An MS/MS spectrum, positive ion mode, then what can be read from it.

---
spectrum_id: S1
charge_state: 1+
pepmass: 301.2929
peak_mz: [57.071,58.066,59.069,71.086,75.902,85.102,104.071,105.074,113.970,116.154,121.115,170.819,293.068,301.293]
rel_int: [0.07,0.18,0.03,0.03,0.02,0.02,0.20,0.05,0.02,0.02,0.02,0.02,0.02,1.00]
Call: Ion formula C18H38NO2+; adduct and structure open. What was isolated is the M+1 isotope of that ion. It comes off at 2146 s.

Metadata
Acquired on: Q Exactive
Method: iterative inclusion list acquisition
Material: sewage sludge
Study: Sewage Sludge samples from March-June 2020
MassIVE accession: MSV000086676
